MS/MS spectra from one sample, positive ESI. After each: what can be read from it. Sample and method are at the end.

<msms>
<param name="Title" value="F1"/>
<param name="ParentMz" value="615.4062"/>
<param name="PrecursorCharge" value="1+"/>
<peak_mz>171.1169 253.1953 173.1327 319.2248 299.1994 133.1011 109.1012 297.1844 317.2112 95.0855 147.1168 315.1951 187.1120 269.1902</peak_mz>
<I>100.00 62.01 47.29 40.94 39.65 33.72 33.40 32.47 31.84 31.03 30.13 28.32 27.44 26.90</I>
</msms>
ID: Low-mass fragments fit 173.1327 C13H17+, 171.1169 C13H15+, 109.1012 C8H13+, 95.0855 C7H11+. Candidate ion formulas, none certain: C40H55O5+ (95% of fragment height). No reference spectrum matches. Retention 4.7 min.

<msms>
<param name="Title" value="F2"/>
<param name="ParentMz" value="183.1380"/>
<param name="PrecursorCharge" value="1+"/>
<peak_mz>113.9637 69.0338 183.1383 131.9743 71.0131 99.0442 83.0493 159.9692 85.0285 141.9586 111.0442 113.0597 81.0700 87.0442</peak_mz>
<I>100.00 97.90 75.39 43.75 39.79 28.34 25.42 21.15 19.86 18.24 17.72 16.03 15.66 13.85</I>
<label>"" "C4H5O+" "C11H19O2+ (precursor)" "" "C3H3O2+" "C5H7O2+" "C5H7O+" "" "C4H5O2+" "" "C6H7O2+" "C6H9O2+" "C6H9+" "C4H7O2+"</label>
</msms>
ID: C11H19O2+; most likely C11H18O2 as [M+H]+. No structure assigned. Retention 4.7 min.

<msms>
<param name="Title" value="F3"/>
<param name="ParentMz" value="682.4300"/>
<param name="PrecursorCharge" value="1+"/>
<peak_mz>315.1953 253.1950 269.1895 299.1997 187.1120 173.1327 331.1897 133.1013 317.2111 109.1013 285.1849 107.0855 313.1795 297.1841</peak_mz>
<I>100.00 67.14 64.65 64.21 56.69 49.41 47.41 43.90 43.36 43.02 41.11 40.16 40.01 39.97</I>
<label>"C20H27O3+" "C19H25+" "C19H25O+" "C20H27O2+" "C13H15O+" "C13H17+" "C20H27O4+" "" "C20H29O3+" "C8H13+" "C19H25O2+" "C8H11+" "C20H25O3+" "C20H25O2+"</label>
</msms>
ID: C40H60NO8+; most likely C40H56O8 as [M+NH4]+. No structure assigned. Retention 4.8 min.

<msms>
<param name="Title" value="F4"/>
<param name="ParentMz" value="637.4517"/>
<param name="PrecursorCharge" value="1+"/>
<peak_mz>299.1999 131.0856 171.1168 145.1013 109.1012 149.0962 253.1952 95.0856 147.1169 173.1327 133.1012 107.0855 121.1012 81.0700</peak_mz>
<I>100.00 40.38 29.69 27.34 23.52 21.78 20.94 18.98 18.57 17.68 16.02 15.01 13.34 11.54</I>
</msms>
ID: Candidate ion formulas, none certain: C33H65O11+ (96% of fragment height). The first would be C33H64O11 as [M+H]+. Assuming C33H65O11+: assigned ions: 299.1999 C20H27O2+, 253.1952 C19H25+, 173.1327 C13H17+, 171.1168 C13H15+, 149.0962 C10H13O+, 109.1012 C8H13+, 107.0855 C8H11+, 95.0856 C7H11+, 81.0700 C6H9+. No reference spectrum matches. Retention 4.8 min.

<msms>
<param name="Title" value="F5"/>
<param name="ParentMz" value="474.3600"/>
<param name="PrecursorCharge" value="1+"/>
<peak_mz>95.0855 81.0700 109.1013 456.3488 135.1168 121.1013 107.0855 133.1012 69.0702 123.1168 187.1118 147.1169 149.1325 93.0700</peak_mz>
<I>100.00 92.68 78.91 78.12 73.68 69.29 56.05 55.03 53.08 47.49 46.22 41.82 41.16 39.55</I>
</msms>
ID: Precursor loses H2O to 456.3488. Candidate ion formulas, none certain: C29H48NO4+ (100% of fragment height); C26H52NO4S+ (100% of fragment height). Assuming C29H48NO4+: peaks explained: 456.3488 C29H46NO3+, 187.1118 C13H15O+, 149.1325 C11H17+, 135.1168 C10H15+, 123.1168 C9H15+, 109.1013 C8H13+, 107.0855 C8H11+, 95.0855 C7H11+, 93.0700 C7H9+, 81.0700 C6H9+, 69.0702 C5H9+. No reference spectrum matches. Retention 4.8 min.

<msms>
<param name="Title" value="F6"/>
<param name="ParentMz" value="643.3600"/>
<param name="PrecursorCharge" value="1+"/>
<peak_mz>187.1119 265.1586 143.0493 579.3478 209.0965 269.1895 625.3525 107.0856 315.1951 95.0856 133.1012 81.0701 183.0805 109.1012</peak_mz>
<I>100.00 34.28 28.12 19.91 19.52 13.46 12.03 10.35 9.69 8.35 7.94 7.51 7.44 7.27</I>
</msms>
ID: Precursor loses H2O to 625.3525. Low-mass fragments fit 109.1012 C8H13+, 107.0856 C8H11+, 95.0856 C7H11+, 81.0701 C6H9+. Candidate ion formulas, none certain: C33H56O10P+ (100% of fragment height); C40H51O7+ (100% of fragment height); C38H52NaO7+ (100% of fragment height). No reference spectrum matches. Retention 4.8 min.

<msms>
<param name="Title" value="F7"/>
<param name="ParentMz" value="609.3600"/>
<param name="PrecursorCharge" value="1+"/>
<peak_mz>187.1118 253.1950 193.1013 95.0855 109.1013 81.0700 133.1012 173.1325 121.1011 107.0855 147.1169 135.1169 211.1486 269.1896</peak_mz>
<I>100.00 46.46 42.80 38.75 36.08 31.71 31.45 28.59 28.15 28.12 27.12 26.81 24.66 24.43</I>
<label>"C13H15O+" "C19H25+" "C15H13+" "C7H11+" "C8H13+" "C6H9+" "" "C13H17+" "" "C8H11+" "" "C10H15+" "C16H19+" "C19H25O+"</label>
</msms>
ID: C31H54NaO10+; most likely C31H54O10 as [M+Na]+. No structure assigned. This ion alone may not settle the call. Retention 4.8 min.

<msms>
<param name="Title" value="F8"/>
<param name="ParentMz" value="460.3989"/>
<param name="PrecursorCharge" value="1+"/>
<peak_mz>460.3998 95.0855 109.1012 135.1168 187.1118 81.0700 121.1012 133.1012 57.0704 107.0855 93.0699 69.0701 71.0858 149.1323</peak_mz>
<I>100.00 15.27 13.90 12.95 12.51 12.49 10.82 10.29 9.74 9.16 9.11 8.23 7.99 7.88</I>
<label>"C26H54NO5+ (precursor)" "C7H11+" "C8H13+" "C10H15+" "C13H15O+" "C6H9+" "" "" "C4H9+" "C8H11+" "C7H9+" "C5H9+" "C5H11+" "C11H17+"</label>
</msms>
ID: Ion formula probably C26H54NO5+. This ion alone may not settle the call. Retention 4.8 min.

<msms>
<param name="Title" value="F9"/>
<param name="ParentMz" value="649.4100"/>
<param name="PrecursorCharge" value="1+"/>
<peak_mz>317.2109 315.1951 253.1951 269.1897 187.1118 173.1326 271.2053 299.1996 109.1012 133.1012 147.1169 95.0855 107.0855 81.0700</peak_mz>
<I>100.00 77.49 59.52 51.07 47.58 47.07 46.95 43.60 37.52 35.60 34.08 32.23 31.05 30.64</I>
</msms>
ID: Candidate ion formulas, none certain: C40H57O7+ (96% of fragment height). The first would be C40H56O7 as [M+H]+. Assuming C40H57O7+: assigned ions: 317.2109 C20H29O3+, 315.1951 C20H27O3+, 299.1996 C20H27O2+, 271.2053 C19H27O+, 269.1897 C19H25O+, 253.1951 C19H25+, 187.1118 C13H15O+, 173.1326 C13H17+, 109.1012 C8H13+, 107.0855 C8H11+, 95.0855 C7H11+, 81.0700 C6H9+. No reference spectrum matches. Retention 4.8 min.

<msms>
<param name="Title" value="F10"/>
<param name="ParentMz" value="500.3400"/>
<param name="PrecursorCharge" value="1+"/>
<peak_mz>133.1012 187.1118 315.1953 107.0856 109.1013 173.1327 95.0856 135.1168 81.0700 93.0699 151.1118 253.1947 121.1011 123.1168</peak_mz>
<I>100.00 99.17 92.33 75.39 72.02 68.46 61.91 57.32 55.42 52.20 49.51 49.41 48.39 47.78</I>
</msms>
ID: Low-mass fragments fit 173.1327 C13H17+, 135.1168 C10H15+, 123.1168 C9H15+, 109.1013 C8H13+, 107.0856 C8H11+, 95.0856 C7H11+, 93.0699 C7H9+, 81.0700 C6H9+. No formula scored well. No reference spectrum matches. Retention 4.8 min.

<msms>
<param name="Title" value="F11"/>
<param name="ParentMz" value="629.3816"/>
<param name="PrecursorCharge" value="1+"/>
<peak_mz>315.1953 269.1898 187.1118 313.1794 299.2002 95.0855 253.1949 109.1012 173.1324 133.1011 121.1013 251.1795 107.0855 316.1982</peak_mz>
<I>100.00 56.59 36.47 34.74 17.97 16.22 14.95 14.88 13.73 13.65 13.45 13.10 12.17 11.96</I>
<label>"C20H27O3+" "C19H25O+" "C13H15O+" "C20H25O3+" "C20H27O2+" "C7H11+" "C19H25+" "C8H13+" "C13H17+" "" "" "C19H23+" "C8H11+" ""</label>
</msms>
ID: Ion formula probably C40H53O6+. Retention 4.9 min.

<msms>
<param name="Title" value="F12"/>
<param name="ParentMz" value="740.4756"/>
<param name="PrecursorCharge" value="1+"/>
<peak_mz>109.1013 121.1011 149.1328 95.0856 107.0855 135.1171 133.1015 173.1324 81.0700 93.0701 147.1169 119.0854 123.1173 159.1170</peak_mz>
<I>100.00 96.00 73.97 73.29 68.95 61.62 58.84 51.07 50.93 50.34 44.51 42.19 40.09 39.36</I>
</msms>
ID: Low-mass fragments fit 173.1324 C13H17+, 149.1328 C11H17+, 135.1171 C10H15+, 123.1173 C9H15+, 119.0854 C9H11+, 109.1013 C8H13+, 107.0855 C8H11+, 95.0856 C7H11+, 93.0701 C7H9+, 81.0700 C6H9+. Candidate ion formulas, none certain: C43H66NO9+ (100% of fragment height); C40H70NO9S+ (100% of fragment height); C36H70NO14+ (100% of fragment height). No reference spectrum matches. Retention 4.9 min.

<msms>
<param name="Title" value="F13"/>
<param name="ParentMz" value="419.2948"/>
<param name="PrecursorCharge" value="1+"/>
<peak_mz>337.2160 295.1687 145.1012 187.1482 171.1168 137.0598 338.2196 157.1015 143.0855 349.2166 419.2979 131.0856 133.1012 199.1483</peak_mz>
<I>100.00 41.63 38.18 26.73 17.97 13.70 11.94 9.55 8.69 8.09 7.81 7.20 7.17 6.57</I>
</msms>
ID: Candidate ion formulas, none certain: C29H39O2+ (95% of fragment height). Assuming C29H39O2+: main product ions: 349.2166 C24H29O2+, 337.2160 C23H29O2+, 295.1687 C20H23O2+, 199.1483 C15H19+, 187.1482 C14H19+, 171.1168 C13H15+, 157.1015 C12H13+, 143.0855 C11H11+, 137.0598 C8H9O2+. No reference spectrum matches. Retention 4.9 min.

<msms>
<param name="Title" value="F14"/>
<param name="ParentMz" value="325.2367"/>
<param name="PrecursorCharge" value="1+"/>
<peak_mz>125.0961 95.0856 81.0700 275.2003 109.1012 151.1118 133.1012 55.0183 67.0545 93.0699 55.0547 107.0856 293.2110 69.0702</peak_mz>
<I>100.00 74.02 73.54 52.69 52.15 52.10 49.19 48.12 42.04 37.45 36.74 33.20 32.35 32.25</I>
<label>"C8H13O+" "C7H11+" "C6H9+" "C18H27O2+" "C8H13+" "C10H15O+" "" "C3H3O+" "C5H7+" "C7H9+" "C4H7+" "C8H11+" "C18H29O3+" "C5H9+"</label>
</msms>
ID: C19H33O4+; most likely C19H32O4 as [M+H]+. No structure assigned. A better scan would help confirm this. Retention 4.9 min.

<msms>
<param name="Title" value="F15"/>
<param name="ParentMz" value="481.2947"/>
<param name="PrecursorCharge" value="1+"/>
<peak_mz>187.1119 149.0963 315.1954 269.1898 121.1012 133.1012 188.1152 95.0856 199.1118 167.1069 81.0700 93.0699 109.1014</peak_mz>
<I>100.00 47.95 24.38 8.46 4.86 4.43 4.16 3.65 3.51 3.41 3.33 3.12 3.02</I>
<label>"C13H15O+" "C10H13O+" "C20H27O3+" "C19H25O+" "" "" "" "" "" "" "" "" ""</label>
</msms>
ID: Ion formula probably C28H42NaO5+. This ion alone may not settle the call. Retention 5.0 min.

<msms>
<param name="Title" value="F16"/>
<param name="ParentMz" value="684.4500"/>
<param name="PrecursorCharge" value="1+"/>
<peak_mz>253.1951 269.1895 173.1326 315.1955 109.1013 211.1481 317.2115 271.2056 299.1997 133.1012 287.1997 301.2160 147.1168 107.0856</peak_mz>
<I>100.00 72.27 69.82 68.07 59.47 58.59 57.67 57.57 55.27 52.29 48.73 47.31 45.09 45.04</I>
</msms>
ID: Low-mass fragments fit 173.1326 C13H17+, 109.1013 C8H13+, 107.0856 C8H11+. Candidate ion formulas, none certain: C40H62NO8+ (100% of fragment height). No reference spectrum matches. Retention 5.0 min.

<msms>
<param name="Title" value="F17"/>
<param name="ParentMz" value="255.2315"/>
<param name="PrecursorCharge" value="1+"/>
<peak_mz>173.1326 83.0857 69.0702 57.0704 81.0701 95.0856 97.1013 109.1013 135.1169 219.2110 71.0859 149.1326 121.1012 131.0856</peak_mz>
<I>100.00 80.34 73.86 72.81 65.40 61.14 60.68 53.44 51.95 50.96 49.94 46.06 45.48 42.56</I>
<label>"" "C6H11+" "C5H9+" "C4H9+" "C6H9+" "C7H11+" "C7H13+" "C8H13+" "C10H15+" "C16H27+" "C5H11+" "" "" ""</label>
</msms>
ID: Ion formula C16H31O2+; adduct and structure open. Retention 5.0 min.

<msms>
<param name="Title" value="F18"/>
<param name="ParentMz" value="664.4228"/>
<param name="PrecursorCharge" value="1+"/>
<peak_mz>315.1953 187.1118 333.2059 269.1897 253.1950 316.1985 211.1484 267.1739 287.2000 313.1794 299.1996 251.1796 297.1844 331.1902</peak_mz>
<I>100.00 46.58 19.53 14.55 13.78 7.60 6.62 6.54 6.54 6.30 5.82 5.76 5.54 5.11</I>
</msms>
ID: Candidate ion formulas, none certain: C40H58NO7+ (96% of fragment height). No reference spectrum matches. Retention 5.0 min.

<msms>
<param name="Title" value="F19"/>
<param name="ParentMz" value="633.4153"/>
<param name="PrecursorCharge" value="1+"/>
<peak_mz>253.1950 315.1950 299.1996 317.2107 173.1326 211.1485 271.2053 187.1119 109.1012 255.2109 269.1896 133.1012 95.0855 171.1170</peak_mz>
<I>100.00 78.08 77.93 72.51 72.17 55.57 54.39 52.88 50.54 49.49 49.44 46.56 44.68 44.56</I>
<label>"C19H25+" "C20H27O3+" "C20H27O2+" "C20H29O3+" "C13H17+" "C16H19+" "C19H27O+" "C13H15O+" "C8H13+" "C19H27+" "C19H25O+" "" "C7H11+" "C13H15+"</label>
</msms>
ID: Ion formula probably C40H57O6+. Retention 5.0 min.

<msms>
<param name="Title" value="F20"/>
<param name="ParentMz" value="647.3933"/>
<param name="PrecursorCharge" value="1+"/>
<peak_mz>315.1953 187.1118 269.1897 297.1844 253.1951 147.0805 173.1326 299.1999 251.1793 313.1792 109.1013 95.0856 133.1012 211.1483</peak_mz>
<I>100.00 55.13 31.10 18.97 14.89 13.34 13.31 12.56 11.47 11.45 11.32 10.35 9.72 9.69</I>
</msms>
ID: Candidate ion formulas, none certain: C40H55O7+ (96% of fragment height). The first would be C40H54O7 as [M+H]+. Assuming C40H55O7+: main product ions: 315.1953 C20H27O3+, 313.1792 C20H25O3+, 299.1999 C20H27O2+, 297.1844 C20H25O2+, 269.1897 C19H25O+, 253.1951 C19H25+, 251.1793 C19H23+, 211.1483 C16H19+, 187.1118 C13H15O+, 173.1326 C13H17+, 147.0805 C10H11O+, 109.1013 C8H13+, 95.0856 C7H11+. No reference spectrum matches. Retention 5.0 min.

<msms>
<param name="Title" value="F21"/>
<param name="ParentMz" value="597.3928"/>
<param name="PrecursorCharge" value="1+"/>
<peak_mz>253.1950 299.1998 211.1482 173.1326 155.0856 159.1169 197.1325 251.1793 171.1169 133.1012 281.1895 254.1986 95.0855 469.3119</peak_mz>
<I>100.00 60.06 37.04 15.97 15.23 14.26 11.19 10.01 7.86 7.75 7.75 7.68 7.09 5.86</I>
<label>"C19H25+" "C20H27O2+" "C16H19+" "C13H17+" "C12H11+" "" "C15H17+" "C19H23+" "C13H15+" "" "C20H25O+" "" "C7H11+" "C33H41O2+"</label>
</msms>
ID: Ion formula C40H53O4+; adduct and structure open. A better scan would help confirm this. Retention 5.0 min.

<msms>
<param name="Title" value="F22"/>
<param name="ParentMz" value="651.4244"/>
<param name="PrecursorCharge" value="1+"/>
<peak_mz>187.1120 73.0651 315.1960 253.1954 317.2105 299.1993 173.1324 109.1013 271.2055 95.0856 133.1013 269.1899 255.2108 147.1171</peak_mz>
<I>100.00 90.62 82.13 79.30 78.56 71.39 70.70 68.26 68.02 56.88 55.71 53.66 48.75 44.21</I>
<label>"C13H15O+" "C4H9O+" "C20H27O3+" "C19H25+" "C20H29O3+" "C20H27O2+" "C13H17+" "C8H13+" "C19H27O+" "C7H11+" "" "C19H25O+" "C19H27+" ""</label>
</msms>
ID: Ion formula probably C40H59O7+. This ion alone may not settle the call. Retention 5.0 min.

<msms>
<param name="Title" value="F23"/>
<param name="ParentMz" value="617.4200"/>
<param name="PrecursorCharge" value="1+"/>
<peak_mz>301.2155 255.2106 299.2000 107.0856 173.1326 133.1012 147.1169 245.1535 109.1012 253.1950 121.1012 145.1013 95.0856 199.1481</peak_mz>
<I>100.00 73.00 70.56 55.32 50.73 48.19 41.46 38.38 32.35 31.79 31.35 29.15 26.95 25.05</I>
<label>"C20H29O2+" "C19H27+" "C20H27O2+" "C8H11+" "C13H17+" "" "" "C16H21O2+" "C8H13+" "C19H25+" "" "" "C7H11+" "C15H19+"</label>
</msms>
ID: Ion formula probably C40H57O5+. A better scan would help confirm this. Retention 5.1 min.
Candidates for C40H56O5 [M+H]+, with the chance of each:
  0.24 Fucoxanthinol, CC(C=C=C1C(C)(C)CC(O)CC1(C)O)=CC=CC(C)=CC=CC=C(C)C=CC=C(C)C(=O)CC12OC1(C)CC(O)CC2(C)C
  0.03 Allenicmytiloxanthin, CC(C=C=C1C(C)(C)CC(O)CC1(C)O)=CC=CC(C)=CC=CC=C(C)C=CC=C(C)C(O)=CC(=O)C1(C)CC(O)CC1(C)C
  0.03 CC(C=CC=C(C)C=CC12OC1(C)CC(O)CC2(C)C)=CC=CC=C(C)C=CC=C(C=C=C1C(C)(C)CC(O)CC1(C)O)CO
  0.70 other

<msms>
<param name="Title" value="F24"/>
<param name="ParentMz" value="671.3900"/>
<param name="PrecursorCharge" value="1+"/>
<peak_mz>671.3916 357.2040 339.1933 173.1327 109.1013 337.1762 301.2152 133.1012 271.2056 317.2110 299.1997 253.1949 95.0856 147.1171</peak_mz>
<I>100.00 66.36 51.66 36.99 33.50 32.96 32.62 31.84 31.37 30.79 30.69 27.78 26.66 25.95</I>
<label>"C40H56NaO7+ (precursor)" "C20H30NaO4+" "C20H28NaO3+" "C13H17+" "C8H13+" "C20H26NaO3+" "" "" "C19H27O+" "C20H29O3+" "" "C19H25+" "C7H11+" ""</label>
</msms>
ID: C40H56NaO7+; most likely C40H56O7 as [M+Na]+. No structure assigned. A better scan would help confirm this. Retention 5.1 min.

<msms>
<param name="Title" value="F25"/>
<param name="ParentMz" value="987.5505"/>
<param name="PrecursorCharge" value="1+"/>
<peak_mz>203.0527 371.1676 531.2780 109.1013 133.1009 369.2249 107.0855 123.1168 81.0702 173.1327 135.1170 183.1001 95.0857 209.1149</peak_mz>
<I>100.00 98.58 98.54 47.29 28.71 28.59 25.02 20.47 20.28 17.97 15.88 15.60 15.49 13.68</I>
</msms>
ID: Low-mass fragments fit 173.1327 C13H17+, 135.1170 C10H15+, 123.1168 C9H15+, 109.1013 C8H13+, 107.0855 C8H11+, 95.0857 C7H11+, 81.0702 C6H9+. No formula scored well. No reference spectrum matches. Retention 5.1 min.

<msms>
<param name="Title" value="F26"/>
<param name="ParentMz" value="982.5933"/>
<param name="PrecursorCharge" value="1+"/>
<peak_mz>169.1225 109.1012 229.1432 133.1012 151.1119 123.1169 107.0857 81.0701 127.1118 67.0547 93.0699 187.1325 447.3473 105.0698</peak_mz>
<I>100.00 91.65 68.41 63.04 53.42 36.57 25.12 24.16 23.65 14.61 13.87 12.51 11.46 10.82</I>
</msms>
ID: Low-mass fragments fit 169.1225 C10H17O2+, 151.1119 C10H15O+, 127.1118 C8H15O+, 123.1169 C9H15+, 109.1012 C8H13+, 107.0857 C8H11+, 105.0698 C8H9+, 93.0699 C7H9+, 81.0701 C6H9+, 67.0547 C5H7+. No formula scored well. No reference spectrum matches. Retention 5.1 min.

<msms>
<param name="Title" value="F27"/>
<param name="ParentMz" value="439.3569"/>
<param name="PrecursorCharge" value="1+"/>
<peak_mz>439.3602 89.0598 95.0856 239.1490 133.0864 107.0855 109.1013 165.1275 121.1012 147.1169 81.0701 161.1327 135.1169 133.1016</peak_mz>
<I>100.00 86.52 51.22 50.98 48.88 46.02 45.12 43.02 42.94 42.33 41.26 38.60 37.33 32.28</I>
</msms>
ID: Low-mass fragments fit 165.1275 C11H17O+, 161.1327 C12H17+, 135.1169 C10H15+, 109.1013 C8H13+, 107.0855 C8H11+, 95.0856 C7H11+, 89.0598 C4H9O2+, 81.0701 C6H9+. No formula scored well. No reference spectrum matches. Retention 5.1 min.

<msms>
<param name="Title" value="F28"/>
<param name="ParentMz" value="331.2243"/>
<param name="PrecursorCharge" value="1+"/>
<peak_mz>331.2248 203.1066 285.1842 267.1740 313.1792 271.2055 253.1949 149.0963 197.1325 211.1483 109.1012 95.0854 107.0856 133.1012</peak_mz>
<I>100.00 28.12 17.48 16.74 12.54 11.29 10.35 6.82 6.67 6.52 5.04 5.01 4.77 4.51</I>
<label>"C19H32NaO3+ (precursor)" "" "C17H26NaO2+" "" "" "C19H27O+" "C19H25+" "C10H13O+" "" "C16H19+" "C8H13+" "C7H11+" "C8H11+" ""</label>
</msms>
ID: Ion formula C19H32NaO3+; adduct and structure open. This ion alone may not settle the call. Retention 5.1 min.

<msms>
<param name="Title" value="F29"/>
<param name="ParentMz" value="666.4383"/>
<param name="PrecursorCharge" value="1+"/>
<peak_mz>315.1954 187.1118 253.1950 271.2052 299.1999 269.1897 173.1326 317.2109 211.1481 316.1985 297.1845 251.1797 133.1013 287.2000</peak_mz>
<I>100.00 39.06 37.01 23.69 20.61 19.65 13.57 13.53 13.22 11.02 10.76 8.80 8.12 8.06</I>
<label>"C20H27O3+" "C13H15O+" "C19H25+" "C19H27O+" "C20H27O2+" "C19H25O+" "C13H17+" "C20H29O3+" "C16H19+" "" "C20H25O2+" "C19H23+" "" "C19H27O2+"</label>
</msms>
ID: Ion formula probably C40H60NO7+. Retention 5.2 min.

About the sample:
Source given for the study: environmental samples
Mass spectrometer: Q Exactive
Preparation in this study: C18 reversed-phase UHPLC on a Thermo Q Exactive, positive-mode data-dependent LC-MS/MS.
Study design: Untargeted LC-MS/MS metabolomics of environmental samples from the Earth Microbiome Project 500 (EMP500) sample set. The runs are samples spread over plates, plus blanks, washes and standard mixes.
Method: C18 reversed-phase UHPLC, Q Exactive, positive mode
Study: EMP 500 Metabolomics
